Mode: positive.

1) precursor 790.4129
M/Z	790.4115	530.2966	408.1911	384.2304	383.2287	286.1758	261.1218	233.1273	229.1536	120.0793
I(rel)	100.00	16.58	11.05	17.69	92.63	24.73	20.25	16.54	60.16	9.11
ion	C41H56N7O9+ (precursor)	-	-	-	-	-	C14H17N2O3+	C13H17N2O2+	C11H21N2O3+	C8H10N+
Best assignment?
[M+H]+ of C41H55N7O9; probably CCC(C)C(NC(=O)C1CCCN1C(=O)CNC(=O)C1CCCN1C(=O)C(Cc1ccccc1)NC(=O)C1CCCN1C(=O)C(N)Cc1ccc(O)cc1)C(=O)O or a near isomer. Confidence 0.72. It comes off at 4.7 min.
Ranked candidates for C41H55N7O9 [M+H]+: CCC(C)C(NC(=O)C1CCCN1C(=O)CNC(=O)C1CCCN1C(=O)C(Cc1ccccc1)NC(=O)C1CCCN1C(=O)C(N)Cc1ccc(O)cc1)C(=O)O, p=72%; something else, p=28%

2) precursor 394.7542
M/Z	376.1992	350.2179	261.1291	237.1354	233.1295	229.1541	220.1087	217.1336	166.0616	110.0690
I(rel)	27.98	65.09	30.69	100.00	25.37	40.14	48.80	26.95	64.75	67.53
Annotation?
No formula scored well. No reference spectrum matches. It comes off at 4.8 min.

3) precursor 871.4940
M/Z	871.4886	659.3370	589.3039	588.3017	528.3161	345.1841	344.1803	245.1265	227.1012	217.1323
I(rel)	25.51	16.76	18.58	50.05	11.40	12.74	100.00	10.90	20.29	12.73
ion	C43H67N8O11+ (precursor)	-	-	-	-	-	-	-	-	C13H17N2O+
Which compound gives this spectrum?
Ion C43H67N8O11+, likely [M+H]+ of C43H66N8O11; structure open. Confidence 0.76. It comes off at 4.8 min.

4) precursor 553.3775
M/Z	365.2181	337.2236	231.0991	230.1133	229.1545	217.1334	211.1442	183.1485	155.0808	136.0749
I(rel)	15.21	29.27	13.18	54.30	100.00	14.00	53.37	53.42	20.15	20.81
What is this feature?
Ion C28H50N5O6+, likely [M+H]+ of C28H49N5O6; structure open. What was isolated is the M+1 isotope of that ion. Confidence 0.84. It comes off at 4.8 min.

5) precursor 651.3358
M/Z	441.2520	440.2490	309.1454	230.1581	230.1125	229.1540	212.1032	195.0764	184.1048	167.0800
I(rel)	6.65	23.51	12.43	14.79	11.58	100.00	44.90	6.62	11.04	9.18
ion	-	-	-	-	C9H16N3O4+	C11H21N2O3+	-	C9H11N2O3+	-	C8H11N2O2+
What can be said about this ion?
Ion C30H47N6O10+, likely [M+H]+ of C30H46N6O10; structure open. This scan alone may not settle the call. Confidence 0.90. It comes off at 4.8 min.

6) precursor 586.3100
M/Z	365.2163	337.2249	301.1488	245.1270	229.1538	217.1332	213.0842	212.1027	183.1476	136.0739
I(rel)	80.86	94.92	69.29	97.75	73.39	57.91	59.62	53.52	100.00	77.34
ion	-	-	-	C14H17N2O2+	C11H21N2O3+	C13H17N2O+	-	C9H14N3O3+	C10H19N2O+	-
What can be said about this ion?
Tentative composition C26H44N5O10+. The call may need more than this one scan. Confidence 0.66. It comes off at 4.8 min.

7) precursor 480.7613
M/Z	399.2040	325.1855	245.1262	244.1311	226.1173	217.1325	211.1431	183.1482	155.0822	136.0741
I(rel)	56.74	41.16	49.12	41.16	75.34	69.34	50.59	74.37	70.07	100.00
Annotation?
No formula scored well. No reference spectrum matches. It comes off at 4.8 min.

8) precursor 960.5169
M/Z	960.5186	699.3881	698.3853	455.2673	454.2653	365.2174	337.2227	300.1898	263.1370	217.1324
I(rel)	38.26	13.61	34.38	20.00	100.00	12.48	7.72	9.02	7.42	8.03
ion	C49H70N9O11+ (precursor)	-	-	-	-	-	-	-	-	C13H17N2O+
Annotation?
Ion C49H70N9O11+, likely [M+H]+ of C49H69N9O11; structure open. Confidence 0.87. It comes off at 4.8 min.

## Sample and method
Source: Staphylococcus aureus
Acquired on: impact
This injection: method: positive polarity, MS2; strain: LAC; medium: CA-MHB; time: 0.5 h
Data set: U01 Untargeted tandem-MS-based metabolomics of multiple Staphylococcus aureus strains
